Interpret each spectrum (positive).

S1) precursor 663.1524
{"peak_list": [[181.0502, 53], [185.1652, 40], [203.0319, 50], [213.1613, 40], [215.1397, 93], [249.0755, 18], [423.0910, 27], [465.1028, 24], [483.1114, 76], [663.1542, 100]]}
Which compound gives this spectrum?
Ion C28H32NaO17+, likely [M+Na]+ of C28H32O17; structure open. This scan alone may not settle the call. Retention 3.6 min.
Peaks:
- m/z 181.0502 C9H9O4+
- m/z 203.0319 C9H8NaO4+
- m/z 249.0755 C11H14NaO5+
- m/z 423.0910 C17H20NaO11+
- m/z 483.1114 C19H24NaO13+
- m/z 663.1542 C28H32NaO17+ (precursor)

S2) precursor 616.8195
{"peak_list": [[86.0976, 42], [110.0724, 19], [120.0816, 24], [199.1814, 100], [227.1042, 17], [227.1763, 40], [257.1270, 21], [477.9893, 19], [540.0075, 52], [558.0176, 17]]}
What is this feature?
Low-mass fragments fit 120.0816 C8H10N+, 86.0976 C5H12N+. Formula: undetermined. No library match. Retention 3.6 min.

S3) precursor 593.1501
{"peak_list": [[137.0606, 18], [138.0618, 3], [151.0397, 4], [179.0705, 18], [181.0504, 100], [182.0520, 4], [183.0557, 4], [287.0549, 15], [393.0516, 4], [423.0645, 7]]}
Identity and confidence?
Ion formula probably C27H29O15+. Retention 3.7 min.
Peaks:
- m/z 137.0606 C8H9O2+
- m/z 179.0705 C10H11O3+
- m/z 181.0504 C9H9O4+
- m/z 287.0549 C15H11O6+

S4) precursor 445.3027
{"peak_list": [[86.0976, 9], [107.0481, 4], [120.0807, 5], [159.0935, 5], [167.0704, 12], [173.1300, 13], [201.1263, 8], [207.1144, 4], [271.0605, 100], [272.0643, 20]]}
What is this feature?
The ion is C21H41N4O6+. This scan alone may not settle the call. Much of the strong signal is not assigned to this ion. Retention 3.6 min.

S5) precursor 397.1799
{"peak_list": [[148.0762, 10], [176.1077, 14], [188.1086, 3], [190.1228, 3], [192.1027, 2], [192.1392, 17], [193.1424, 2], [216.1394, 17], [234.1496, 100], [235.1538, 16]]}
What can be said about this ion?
Ion formula probably C19H29N2O5S+. Retention 3.6 min.
Peaks:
- m/z 148.0762 C9H10NO+
- m/z 176.1077 C11H14NO+
- m/z 192.1392 C12H18NO+
- m/z 216.1394 C14H18NO+
- m/z 234.1496 C14H20NO2+

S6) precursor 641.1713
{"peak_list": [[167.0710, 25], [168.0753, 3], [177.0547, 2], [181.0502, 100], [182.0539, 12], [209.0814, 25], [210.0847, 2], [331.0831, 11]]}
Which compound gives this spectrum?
Ion formula probably C28H33O17+. Retention 3.6 min.
Peaks:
- m/z 167.0710 C9H11O3+
- m/z 181.0502 C9H9O4+
- m/z 209.0814 C11H13O4+
- m/z 331.0831 C17H15O7+

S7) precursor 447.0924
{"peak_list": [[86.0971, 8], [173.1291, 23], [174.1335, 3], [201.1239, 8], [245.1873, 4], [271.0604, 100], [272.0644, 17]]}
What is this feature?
The ion is C21H19O11+. This scan alone may not settle the call. Retention 3.6 min.
Peaks:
- m/z 271.0604 C15H11O5+

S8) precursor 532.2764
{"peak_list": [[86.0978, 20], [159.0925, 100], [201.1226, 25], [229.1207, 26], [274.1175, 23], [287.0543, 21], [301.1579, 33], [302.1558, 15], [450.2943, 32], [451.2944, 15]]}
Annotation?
Ion C26H38N5O7+, likely [M+H]+ of C26H37N5O7; structure open. Likely class: Polypeptides. This scan alone may not settle the call. Retention 3.7 min.
Peaks:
- m/z 86.0978 C5H12N+
- m/z 159.0925 C10H11N2+
- m/z 229.1207 C10H17N2O4+
- m/z 287.0543 C13H9N3O5+•
- m/z 301.1579 C17H21N2O3+

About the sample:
Organism or sample type: Mus musculus
Instrument: maXis
Material: feces
Method: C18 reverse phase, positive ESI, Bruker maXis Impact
Sex: male
Health: unhealthy (Salmonella infected)
Extract: 50% methanol
Time: day 11
Treatment: Salmonella infection
Title: SEED - Mouse Fecal Samples
Keywords: mouse, fecal, CMI, SEED
